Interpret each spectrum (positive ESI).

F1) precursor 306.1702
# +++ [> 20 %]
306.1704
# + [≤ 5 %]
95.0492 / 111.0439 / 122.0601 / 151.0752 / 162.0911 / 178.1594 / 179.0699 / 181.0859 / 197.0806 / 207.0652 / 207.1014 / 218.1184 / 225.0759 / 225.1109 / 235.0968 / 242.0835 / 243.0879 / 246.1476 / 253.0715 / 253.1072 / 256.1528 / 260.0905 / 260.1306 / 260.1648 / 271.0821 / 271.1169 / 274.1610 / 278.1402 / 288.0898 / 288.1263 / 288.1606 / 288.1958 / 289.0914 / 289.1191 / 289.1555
Ion C17H24NO4+, likely [M+H]+ of C17H23NO4; structure open. RT = 2.8 min

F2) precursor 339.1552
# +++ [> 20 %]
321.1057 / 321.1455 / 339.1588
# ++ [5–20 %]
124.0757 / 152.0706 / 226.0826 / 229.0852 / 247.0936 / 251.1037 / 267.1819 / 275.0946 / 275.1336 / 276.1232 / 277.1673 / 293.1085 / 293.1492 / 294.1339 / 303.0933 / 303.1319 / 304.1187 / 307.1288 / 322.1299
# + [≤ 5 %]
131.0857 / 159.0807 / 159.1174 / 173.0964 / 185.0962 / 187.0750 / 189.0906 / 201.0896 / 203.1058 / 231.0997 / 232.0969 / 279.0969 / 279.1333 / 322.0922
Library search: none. No formula scored well. Neutral losses: NH3 to 322.1299, H2O to 321.1455, CH4O to 307.1288, CH3NO to 294.1339. Low-mass fragments fit 152.0706 C8H10NO2+, 131.0857 C10H11+, 124.0757 C7H10NO+. RT = 2.8 min

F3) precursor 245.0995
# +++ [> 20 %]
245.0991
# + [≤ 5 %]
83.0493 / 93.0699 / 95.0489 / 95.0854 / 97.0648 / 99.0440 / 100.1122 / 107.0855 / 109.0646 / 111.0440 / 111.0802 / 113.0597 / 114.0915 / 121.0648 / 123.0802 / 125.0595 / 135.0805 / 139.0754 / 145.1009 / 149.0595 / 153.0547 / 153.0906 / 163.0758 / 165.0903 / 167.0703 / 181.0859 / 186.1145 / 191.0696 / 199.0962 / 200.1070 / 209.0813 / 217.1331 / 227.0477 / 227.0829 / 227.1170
The ion is C9H18NaO6+. This ion alone may not settle the call. RT = 2.8 min

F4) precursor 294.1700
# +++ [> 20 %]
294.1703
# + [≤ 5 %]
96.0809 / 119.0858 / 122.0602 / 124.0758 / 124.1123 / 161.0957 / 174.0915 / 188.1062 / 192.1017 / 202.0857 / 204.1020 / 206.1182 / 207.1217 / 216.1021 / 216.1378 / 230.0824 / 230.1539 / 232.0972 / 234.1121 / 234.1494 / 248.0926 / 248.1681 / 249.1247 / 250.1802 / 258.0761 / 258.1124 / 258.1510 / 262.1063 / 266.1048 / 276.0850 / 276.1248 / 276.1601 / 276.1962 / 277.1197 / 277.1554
Ion formula probably C16H24NO4+. (p = 0.80). RT = 2.9 min.
Peaks: 294.1703 C16H24NO4+ precursor; 276.1601 C16H22NO3+ (H2O lost); 250.1802 C15H24NO2+ (CO2 lost); 234.1494 C14H20NO2+ (C2H4O2 lost); 234.1121 C13H16NO3+ (C3H8O lost); 232.0972 C13H14NO3+ (C3H10O lost); 230.1539 C15H20NO+ (CH2O2 + H2O lost); 216.1378 C14H18NO+ (C2H6O3 lost); 216.1021 C13H14NO2+ (C3H10O2 lost); 206.1182 C12H16NO2+ (C4H8O2 lost); 204.1020 C12H14NO2+ (C4H10O2 lost); 192.1017 C11H14NO2+; 188.1062 C12H14NO+; 174.0915 C11H12NO+; 161.0957 C11H13O+; 124.1123 C8H14N+; 124.0758 C7H10NO+; 122.0602 C7H8NO+; 119.0858 C9H11+; 96.0809 C6H10N+

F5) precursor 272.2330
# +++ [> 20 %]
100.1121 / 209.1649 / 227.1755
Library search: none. Formula candidates: C14H30N3O2+ 0.76. If right, neutral C14H29N3O2, [M+H]+. If C14H30N3O2+: peaks explained: 227.1755 C12H23N2O2+, 209.1649 C12H21N2O+, 100.1121 C6H14N+. Neutral losses: C2H7N to 227.1755. RT = 2.9 min

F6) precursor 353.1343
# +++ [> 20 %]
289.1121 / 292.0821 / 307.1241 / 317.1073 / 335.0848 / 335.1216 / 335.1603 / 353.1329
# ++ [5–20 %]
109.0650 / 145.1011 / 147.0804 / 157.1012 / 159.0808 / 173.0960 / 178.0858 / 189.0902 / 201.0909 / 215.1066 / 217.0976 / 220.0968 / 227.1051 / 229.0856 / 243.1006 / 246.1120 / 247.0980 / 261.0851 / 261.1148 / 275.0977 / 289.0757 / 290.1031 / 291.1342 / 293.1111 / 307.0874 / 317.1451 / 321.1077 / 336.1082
Ion formula probably C16H21N2O7+. A better scan would help confirm this. (p = 0.89). RT = 3.0 min.
Peaks: 353.1329 C16H21N2O7+ precursor; 336.1082 C16H18NO7+ (NH3 lost); 321.1077 C15H17N2O6+ (CH4O lost); 292.0821 C14H14NO6+ (C2H7NO lost); 291.1342 C15H19N2O4+ (CH2O3 lost); 290.1031 C15H16NO5+ (CH5NO2 lost); 261.0851 C10H15NO7+•; 246.1120 C14H16NO3+; 229.0856 C14H13O3+; 220.0968 C12H14NO3+; 217.0976 C12H13N2O2+; 215.1066 C14H15O2+; 201.0909 C13H13O2+; 189.0902 C12H13O2+; 178.0858 C10H12NO2+; 173.0960 C12H13O+; 159.0808 C11H11O+; 157.1012 C12H13+; 147.0804 C10H11O+; 145.1011 C11H13+; 109.0650 C7H9O+

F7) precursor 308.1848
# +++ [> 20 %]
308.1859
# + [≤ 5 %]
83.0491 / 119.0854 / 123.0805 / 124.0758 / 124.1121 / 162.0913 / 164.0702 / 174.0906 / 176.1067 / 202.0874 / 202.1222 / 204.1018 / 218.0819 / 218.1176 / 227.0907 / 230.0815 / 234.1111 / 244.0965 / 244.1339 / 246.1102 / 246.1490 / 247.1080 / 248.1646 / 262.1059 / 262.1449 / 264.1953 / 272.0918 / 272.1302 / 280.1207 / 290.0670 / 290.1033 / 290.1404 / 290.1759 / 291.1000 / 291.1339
Ion formula probably C17H26NO4+. A better scan would help confirm this. RT = 3.0 min

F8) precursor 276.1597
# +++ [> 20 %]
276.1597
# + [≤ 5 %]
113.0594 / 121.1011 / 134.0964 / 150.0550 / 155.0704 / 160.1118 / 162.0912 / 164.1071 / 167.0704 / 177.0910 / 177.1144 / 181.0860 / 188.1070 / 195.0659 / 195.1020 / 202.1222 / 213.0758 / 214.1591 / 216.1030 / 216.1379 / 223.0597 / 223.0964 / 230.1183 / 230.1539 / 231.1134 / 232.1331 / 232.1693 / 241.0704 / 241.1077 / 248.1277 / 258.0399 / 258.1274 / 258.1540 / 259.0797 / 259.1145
Ion formula probably C16H22NO3+. (p = 0.81). RT = 3.0 min.
Structure candidates for C16H21NO3 [M+H]+, most likely first: Annotine, CC12CC34C5CCCN3CC=CC4(O)C1CC5OC2=O: 19%; O=C1CC2=C(CCCN3CCC4=CCC(O)CC423)CO1: 4%; other: 77%
Peaks: 276.1597 C16H22NO3+ precursor; 248.1277 C14H18NO3+ (C2H4 lost); 232.1693 C15H22NO+ (CO2 lost); 232.1331 C14H18NO2+ (C2H4O lost); 230.1539 C15H20NO+ (CH2O2 lost); 230.1183 C14H16NO2+ (C2H6O lost); 216.1379 C14H18NO+ (C2H4O2 lost); 216.1030 C13H14NO2+ (C3H8O lost); 214.1591 C15H20N+ (CH2O3 lost); 202.1222 C13H16NO+ (C3H6O2 lost); 195.1020 C11H15O3+ (C5H7N lost); 188.1070 C12H14NO+ (C4H8O2 lost); 181.0860 C10H13O3+ (C6H9N lost); 177.0910 C11H13O2+ (C5H9NO lost); 167.0704 C9H11O3+; 164.1071 C10H14NO+; 162.0912 C10H12NO+; 160.1118 C11H14N+; 155.0704 C8H11O3+; 150.0550 C8H8NO2+; 134.0964 C9H12N+; 121.1011 C9H13+; 113.0594 C6H9O2+

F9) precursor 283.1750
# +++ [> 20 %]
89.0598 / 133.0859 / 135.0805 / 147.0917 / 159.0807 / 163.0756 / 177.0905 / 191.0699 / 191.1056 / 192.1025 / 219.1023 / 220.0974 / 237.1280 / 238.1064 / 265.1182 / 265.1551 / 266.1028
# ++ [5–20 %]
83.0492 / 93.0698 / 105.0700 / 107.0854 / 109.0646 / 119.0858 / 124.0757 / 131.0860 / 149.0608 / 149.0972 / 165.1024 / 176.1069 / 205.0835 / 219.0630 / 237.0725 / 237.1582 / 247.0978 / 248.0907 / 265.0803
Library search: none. No formula scored well. Low-mass fragments fit 165.1024 C9H13N2O+, 147.0917 C9H11N2+, 133.0859 C6H13O3+, 124.0757 C7H10NO+, 89.0598 C4H9O2+, 83.0492 C5H7O+. Commonly read as 133.0859 (polyethylene glycol unit), 89.0598 (polyethylene glycol unit), though other structures fit. RT = 3.0 min

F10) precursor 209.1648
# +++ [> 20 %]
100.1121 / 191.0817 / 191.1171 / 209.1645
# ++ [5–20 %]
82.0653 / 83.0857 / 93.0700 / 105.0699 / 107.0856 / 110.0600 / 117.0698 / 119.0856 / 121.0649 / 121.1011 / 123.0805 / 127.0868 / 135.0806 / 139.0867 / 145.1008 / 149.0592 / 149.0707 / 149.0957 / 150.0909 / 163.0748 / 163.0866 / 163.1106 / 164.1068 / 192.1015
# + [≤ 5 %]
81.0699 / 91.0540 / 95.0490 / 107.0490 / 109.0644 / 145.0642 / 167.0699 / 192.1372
The ion is C12H21N2O+. (p = 0.96). RT = 3.0 min.
Peaks: 209.1645 C12H21N2O+ precursor; 164.1068 C10H14NO+ (C2H7N lost); 150.0909 C9H12NO+ (C3H9N lost); 149.0957 C10H13O+ (C2H8N2 lost); 145.1008 C11H13+ (CH8N2O lost); 139.0867 C7H11N2O+ (C5H10 lost); 135.0806 C9H11O+ (C3H10N2 lost); 127.0868 C6H11N2O+ (C6H10 lost); 121.1011 C9H13+ (C3H8N2O lost); 121.0649 C8H9O+ (C4H12N2 lost); 119.0856 C9H11+ (C3H10N2O lost); 117.0698 C9H9+ (C3H12N2O lost); 110.0600 C6H8NO+ (C6H13N lost); 109.0644 C7H9O+; 107.0856 C8H11+; 107.0490 C7H7O+; 105.0699 C8H9+; 100.1121 C6H14N+; 95.0490 C6H7O+; 93.0700 C7H9+; 91.0540 C7H7+; 83.0857 C6H11+; 82.0653 C5H8N+; 81.0699 C6H9+

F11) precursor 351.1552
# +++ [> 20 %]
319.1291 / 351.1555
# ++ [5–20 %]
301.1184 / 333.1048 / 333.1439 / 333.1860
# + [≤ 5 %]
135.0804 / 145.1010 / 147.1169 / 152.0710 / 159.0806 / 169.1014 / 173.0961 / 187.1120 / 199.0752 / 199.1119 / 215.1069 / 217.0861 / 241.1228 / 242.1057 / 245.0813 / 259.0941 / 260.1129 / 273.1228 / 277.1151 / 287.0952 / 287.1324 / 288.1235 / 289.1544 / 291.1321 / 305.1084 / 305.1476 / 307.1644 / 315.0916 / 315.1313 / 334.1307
Ion formula probably C17H23N2O6+. (p = 0.85). RT = 3.0 min.
Peaks: 351.1555 C17H23N2O6+ precursor; 333.1439 C17H21N2O5+ (H2O lost); 319.1291 C16H19N2O5+ (CH4O lost); 307.1644 C16H23N2O4+ (CO2 lost); 301.1184 C16H17N2O4+ (CH6O2 lost); 289.1544 C16H21N2O3+ (CH2O3 lost); 273.1228 C15H17N2O3+ (C2H6O3 lost); 260.1129 C11H18NO6+ (C6H5N lost); 199.1119 C14H15O+

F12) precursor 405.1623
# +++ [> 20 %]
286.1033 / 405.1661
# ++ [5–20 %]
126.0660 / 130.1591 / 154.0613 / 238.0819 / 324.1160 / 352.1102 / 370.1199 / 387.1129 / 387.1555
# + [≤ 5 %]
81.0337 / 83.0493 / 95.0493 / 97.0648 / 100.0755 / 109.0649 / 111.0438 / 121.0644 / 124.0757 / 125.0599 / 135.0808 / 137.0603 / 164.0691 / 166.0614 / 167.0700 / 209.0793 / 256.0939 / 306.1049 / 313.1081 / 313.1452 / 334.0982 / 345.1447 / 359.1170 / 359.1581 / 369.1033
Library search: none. Formula candidates: C15H25N4O9+ 0.19. Low-mass fragments fit 154.0613 C6H8N3O2+, 135.0808 C9H11O+, 130.1591 C8H20N+, 126.0660 C5H8N3O+, 125.0599 C7H9O2+, 124.0757 C7H10NO+, 121.0644 C8H9O+, 111.0438 C6H7O2+, 109.0649 C7H9O+, 100.0755 C5H10NO+, 97.0648 C6H9O+, 95.0493 C6H7O+, 83.0493 C5H7O+, 81.0337 C5H5O+. RT = 3.1 min

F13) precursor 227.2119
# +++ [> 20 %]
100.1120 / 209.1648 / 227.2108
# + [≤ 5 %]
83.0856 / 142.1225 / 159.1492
Ion C13H27N2O+, likely [M+H]+ of C13H26N2O; structure open. (p = 0.83). RT = 3.1 min.
Peaks: 227.2108 C13H27N2O+ precursor; 159.1492 C8H19N2O+ (C5H8 lost); 100.1120 C6H14N+; 83.0856 C6H11+

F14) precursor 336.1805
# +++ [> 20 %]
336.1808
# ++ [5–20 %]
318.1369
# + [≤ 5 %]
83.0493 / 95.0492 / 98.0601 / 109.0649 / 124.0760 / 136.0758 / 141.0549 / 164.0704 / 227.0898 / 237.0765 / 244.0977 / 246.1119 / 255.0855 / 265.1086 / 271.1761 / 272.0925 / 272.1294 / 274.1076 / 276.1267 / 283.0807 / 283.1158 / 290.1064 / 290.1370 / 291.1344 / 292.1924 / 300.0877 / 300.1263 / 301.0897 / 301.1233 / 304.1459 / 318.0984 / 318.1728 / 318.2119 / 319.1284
Ion formula probably C18H26NO5+. This spectrum alone may not be enough to confirm it. RT = 3.1 min

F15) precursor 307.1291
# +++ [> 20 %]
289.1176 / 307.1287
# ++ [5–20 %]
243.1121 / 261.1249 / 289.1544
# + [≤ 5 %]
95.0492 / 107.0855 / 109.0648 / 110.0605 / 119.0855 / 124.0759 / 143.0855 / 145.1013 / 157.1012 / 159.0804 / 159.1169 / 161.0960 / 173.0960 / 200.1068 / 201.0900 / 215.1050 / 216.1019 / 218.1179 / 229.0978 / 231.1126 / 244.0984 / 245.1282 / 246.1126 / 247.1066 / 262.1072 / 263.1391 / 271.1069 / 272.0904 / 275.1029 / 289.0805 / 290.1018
Ion formula probably C15H19N2O5+. (p = 0.85). RT = 3.1 min.
Peaks: 307.1287 C15H19N2O5+ precursor; 290.1018 C15H16NO5+ (NH3 lost); 289.1176 C15H17N2O4+ (H2O lost); 275.1029 C14H15N2O4+ (CH4O lost); 271.1069 C15H15N2O3+ (2 H2O lost); 263.1391 C14H19N2O3+ (CO2 lost); 262.1072 C14H16NO4+ (CH3NO lost); 246.1126 C14H16NO3+ (CH3NO2 lost); 245.1282 C14H17N2O2+ (CH2O3 lost); 243.1121 C14H15N2O2+ (CH2O2 + H2O lost); 231.1126 C13H15N2O2+ (C2H4O3 lost); 229.0978 C13H13N2O2+ (C2H6O3 lost); 218.1179 C13H16NO2+ (C2H3NO3 lost); 216.1019 C13H14NO2+ (C2H5NO3 lost); 200.1068 C13H14NO+; 173.0960 C12H13O+; 161.0960 C11H13O+; 159.1169 C12H15+; 159.0804 C11H11O+; 157.1012 C12H13+; 145.1013 C11H13+; 143.0855 C11H11+; 124.0759 C7H10NO+; 119.0855 C9H11+; 110.0605 C6H8NO+; 109.0648 C7H9O+; 107.0855 C8H11+; 95.0492 C6H7O+

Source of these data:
Source given for the study: environmental samples
MS platform: Q Exactive
Material: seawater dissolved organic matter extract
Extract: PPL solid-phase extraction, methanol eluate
Setting: dark incubation experiment
Dataset: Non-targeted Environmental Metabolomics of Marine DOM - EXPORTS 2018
